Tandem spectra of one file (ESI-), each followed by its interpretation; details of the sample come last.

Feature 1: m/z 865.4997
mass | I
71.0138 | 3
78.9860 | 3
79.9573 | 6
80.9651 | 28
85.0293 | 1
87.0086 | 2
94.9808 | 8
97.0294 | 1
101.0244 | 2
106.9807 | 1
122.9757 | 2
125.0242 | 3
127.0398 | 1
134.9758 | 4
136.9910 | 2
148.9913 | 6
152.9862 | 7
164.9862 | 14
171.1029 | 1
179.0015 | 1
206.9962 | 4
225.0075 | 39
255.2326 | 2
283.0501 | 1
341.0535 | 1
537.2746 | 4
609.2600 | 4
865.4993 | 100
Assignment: Low-mass fragments fit 125.0242 C6H5O3-, 71.0138 C3H3O2-. Collision energy 27.5.

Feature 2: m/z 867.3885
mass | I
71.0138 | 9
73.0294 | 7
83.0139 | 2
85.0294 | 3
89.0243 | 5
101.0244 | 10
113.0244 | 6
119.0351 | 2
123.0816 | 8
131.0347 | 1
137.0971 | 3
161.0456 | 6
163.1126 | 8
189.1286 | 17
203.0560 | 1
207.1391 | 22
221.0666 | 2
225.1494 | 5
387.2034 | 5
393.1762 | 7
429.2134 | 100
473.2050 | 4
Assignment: Low-mass fragments fit 123.0816 C8H11O-, 113.0244 C5H5O3-, 101.0244 C4H5O3-, 89.0243 C3H5O3-, 73.0294 C3H5O2-, 71.0138 C3H3O2-. Collision energy 27.5.

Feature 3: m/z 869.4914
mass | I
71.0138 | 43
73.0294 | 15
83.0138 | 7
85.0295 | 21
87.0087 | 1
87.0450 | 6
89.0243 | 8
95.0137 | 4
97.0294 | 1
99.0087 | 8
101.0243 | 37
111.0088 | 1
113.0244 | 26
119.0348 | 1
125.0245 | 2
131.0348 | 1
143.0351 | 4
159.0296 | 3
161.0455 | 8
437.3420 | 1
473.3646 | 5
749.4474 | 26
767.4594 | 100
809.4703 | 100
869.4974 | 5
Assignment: Ion formula probably C45H73O16-. Estimated probability 0.88. Collision energy 27.5.
Assigned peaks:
71.0138 C3H3O2-
73.0294 C3H5O2-
83.0138 C4H3O2-
85.0295 C4H5O2-
87.0450 C4H7O2-
89.0243 C3H5O3-
95.0137 C5H3O2-
99.0087 C4H3O3-
101.0243 C4H5O3-
113.0244 C5H5O3-
161.0455 C6H9O5-
473.3646 C30H49O4-
749.4474 C41H65O12- (C4H8O4 lost)
767.4594 C41H67O13- (C4H6O3 lost)
809.4703 C43H69O14- (C2H4O2 lost)
869.4974 C45H73O16- (precursor)

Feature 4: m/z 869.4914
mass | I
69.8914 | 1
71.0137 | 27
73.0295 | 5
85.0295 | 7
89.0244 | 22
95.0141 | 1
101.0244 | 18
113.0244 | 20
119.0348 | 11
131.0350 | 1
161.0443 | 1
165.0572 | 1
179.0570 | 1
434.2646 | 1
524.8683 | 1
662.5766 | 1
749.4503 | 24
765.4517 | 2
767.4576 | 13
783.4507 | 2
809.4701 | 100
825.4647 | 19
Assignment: Ion formula probably C45H73O16-. Estimated probability 0.88. Collision energy 27.5.
Assigned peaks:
71.0137 C3H3O2-
73.0295 C3H5O2-
85.0295 C4H5O2-
89.0244 C3H5O3-
101.0244 C4H5O3-
113.0244 C5H5O3-
119.0348 C4H7O4-
749.4503 C41H65O12- (C4H8O4 lost)
767.4576 C41H67O13- (C4H6O3 lost)
809.4701 C43H69O14- (C2H4O2 lost)
825.4647 C43H69O15- (C2H4O lost)

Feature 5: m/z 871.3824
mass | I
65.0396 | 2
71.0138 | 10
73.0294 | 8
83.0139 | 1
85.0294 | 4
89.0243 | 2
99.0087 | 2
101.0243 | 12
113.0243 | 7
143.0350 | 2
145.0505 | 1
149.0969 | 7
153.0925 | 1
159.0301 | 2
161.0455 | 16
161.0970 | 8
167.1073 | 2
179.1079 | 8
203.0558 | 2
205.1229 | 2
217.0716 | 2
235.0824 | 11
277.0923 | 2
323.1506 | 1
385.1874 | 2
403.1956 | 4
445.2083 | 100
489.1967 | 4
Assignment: Low-mass fragments fit 113.0243 C5H5O3-, 101.0243 C4H5O3-, 73.0294 C3H5O2-, 71.0138 C3H3O2-. Collision energy 27.5.

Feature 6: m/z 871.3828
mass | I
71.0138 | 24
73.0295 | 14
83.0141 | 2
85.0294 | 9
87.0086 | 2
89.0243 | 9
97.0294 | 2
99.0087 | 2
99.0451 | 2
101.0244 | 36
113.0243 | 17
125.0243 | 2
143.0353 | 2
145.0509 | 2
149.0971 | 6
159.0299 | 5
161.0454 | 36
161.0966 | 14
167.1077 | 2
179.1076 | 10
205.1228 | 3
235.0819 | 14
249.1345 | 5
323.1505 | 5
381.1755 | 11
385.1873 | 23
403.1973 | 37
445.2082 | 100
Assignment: Low-mass fragments fit 149.0971 C10H13O-, 113.0243 C5H5O3-, 101.0244 C4H5O3-, 89.0243 C3H5O3-, 85.0294 C4H5O2-, 73.0295 C3H5O2-, 71.0138 C3H3O2-. Collision energy 27.5.

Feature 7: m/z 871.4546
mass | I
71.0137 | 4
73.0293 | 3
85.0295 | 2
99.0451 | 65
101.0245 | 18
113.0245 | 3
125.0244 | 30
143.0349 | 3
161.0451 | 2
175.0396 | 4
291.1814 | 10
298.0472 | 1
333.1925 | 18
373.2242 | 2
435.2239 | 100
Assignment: Possibly a dimer of the ion at 435.2239. Low-mass fragments fit 125.0244 C6H5O3-, 101.0245 C4H5O3-, 99.0451 C5H7O2-. Collision energy 27.5.

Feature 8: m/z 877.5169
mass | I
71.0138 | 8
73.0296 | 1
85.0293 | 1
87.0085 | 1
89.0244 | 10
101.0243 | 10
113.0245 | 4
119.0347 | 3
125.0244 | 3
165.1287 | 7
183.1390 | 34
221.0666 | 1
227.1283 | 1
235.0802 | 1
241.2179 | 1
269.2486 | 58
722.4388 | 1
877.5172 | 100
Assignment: Ion formula probably C44H77O17-. Estimated probability 0.51. Collision energy 27.5.
Assigned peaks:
71.0138 C3H3O2-
89.0244 C3H5O3-
101.0243 C4H5O3-
113.0245 C5H5O3-
119.0347 C4H7O4-
125.0244 C6H5O3-
165.1287 C11H17O-
183.1390 C11H19O2-
269.2486 C17H33O2-
877.5172 C44H77O17- (precursor)

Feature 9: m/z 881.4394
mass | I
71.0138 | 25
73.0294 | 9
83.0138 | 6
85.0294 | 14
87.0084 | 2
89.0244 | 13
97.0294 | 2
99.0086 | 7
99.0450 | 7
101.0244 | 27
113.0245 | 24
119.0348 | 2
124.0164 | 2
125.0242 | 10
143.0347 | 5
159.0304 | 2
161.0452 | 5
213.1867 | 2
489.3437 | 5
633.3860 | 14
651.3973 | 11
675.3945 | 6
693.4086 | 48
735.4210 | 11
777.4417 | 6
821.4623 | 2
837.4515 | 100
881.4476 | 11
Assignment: Ion formula probably C41H69O20-. Estimated probability 0.81. Collision energy 27.5.
Assigned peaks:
71.0138 C3H3O2-
73.0294 C3H5O2-
83.0138 C4H3O2-
85.0294 C4H5O2-
89.0244 C3H5O3-
99.0086 C4H3O3-
99.0450 C5H7O2-
101.0244 C4H5O3-
113.0245 C5H5O3-
125.0242 C6H5O3-
143.0347 C6H7O4-
161.0452 C6H9O5-
489.3437 C26H49O8-
633.3860 C32H57O12-
651.3973 C32H59O13-
693.4086 C34H61O14- (C7H8O6 lost)
735.4210 C36H63O15- (C5H6O5 lost)
837.4515 C40H69O18- (CO2 lost)
881.4476 C41H69O20- (precursor)

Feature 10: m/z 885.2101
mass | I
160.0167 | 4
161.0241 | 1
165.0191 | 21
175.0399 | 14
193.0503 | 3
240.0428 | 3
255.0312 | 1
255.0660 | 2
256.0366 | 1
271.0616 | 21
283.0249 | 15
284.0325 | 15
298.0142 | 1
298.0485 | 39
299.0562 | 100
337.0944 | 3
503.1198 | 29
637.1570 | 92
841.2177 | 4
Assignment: Ion C41H41O22-, likely [M-H]- of C41H42O22; structure open. Estimated probability 0.76. Collision energy 27.5.
Assigned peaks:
165.0191 C8H5O4-
175.0399 C10H7O3-
271.0616 C15H11O5-
284.0325 C15H8O6-•
298.0485 C16H10O6-•
299.0562 C16H11O6-
503.1198 C24H23O12-
637.1570 C32H29O14-

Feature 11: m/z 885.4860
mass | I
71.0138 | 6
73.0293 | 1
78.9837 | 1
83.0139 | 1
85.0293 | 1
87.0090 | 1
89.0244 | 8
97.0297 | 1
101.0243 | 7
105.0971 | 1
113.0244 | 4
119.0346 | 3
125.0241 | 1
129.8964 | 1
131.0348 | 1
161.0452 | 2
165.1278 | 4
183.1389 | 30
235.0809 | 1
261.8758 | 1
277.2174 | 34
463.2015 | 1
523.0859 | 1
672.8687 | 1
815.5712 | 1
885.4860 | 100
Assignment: Ion C45H73O17-, likely [M-H]- of C45H74O17; structure open. Estimated probability 0.78. Collision energy 27.5.
Assigned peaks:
71.0138 C3H3O2-
89.0244 C3H5O3-
101.0243 C4H5O3-
113.0244 C5H5O3-
119.0346 C4H7O4-
161.0452 C6H9O5-
165.1278 C11H17O-
183.1389 C11H19O2-
277.2174 C18H29O2-
885.4860 C45H73O17- (precursor)

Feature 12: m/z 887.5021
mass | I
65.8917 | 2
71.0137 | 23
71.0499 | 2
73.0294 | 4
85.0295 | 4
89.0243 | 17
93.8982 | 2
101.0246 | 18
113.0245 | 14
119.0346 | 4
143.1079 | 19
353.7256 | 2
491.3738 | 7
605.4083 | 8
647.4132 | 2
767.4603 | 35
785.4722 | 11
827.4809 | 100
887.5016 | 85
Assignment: Ion formula probably C45H75O17-. Estimated probability 0.80. Collision energy 27.5.
Assigned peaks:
71.0137 C3H3O2-
73.0294 C3H5O2-
89.0243 C3H5O3-
101.0246 C4H5O3-
113.0245 C5H5O3-
143.1079 C8H15O2-
491.3738 C30H51O5-
605.4083 C35H57O8-
767.4603 C41H67O13- (C4H8O4 lost)
785.4722 C41H69O14- (C4H6O3 lost)
827.4809 C43H71O15- (C2H4O2 lost)
887.5016 C45H75O17- (precursor)

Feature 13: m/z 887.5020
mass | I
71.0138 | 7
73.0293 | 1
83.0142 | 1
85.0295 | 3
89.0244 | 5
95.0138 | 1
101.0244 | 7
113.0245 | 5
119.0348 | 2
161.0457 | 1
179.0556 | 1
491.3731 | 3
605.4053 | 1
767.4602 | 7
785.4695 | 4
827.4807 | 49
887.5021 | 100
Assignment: Ion formula probably C45H75O17-. Estimated probability 0.80. Collision energy 27.5.
Assigned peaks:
71.0138 C3H3O2-
85.0295 C4H5O2-
89.0244 C3H5O3-
101.0244 C4H5O3-
113.0245 C5H5O3-
119.0348 C4H7O4-
767.4602 C41H67O13- (C4H8O4 lost)
785.4695 C41H69O14- (C4H6O3 lost)
827.4807 C43H71O15- (C2H4O2 lost)
887.5021 C45H75O17- (precursor)

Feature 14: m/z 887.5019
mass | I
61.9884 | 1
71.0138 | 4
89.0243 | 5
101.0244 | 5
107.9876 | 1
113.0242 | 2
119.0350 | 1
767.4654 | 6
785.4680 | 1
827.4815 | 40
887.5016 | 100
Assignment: Ion formula probably C45H75O17-. Estimated probability 0.80. Collision energy 27.5.
Assigned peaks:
71.0138 C3H3O2-
89.0243 C3H5O3-
101.0244 C4H5O3-
113.0242 C5H5O3-
827.4815 C43H71O15- (C2H4O2 lost)
887.5016 C45H75O17- (precursor)

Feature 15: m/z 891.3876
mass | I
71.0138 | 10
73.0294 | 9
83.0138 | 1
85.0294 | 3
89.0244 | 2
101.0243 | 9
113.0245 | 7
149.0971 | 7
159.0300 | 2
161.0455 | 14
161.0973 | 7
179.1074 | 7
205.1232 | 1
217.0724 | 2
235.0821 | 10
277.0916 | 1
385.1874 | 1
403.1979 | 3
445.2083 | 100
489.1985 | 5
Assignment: Ion formula probably C41H63O21-. Estimated probability 0.51. Collision energy 27.5.
Assigned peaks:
71.0138 C3H3O2-
73.0294 C3H5O2-
101.0243 C4H5O3-
113.0245 C5H5O3-
149.0971 C10H13O-
161.0455 C6H9O5-
161.0973 C11H13O-
179.1074 C11H15O2-
235.0821 C9H15O7-
445.2083 C21H33O10-
489.1985 C22H33O12-

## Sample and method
Species named by the depositors: Astragalus membranaceus
Instrument: Q Exactive
Project: Reference metabolome of Astragalus membranaceus, several tissues, redundant spectra removed
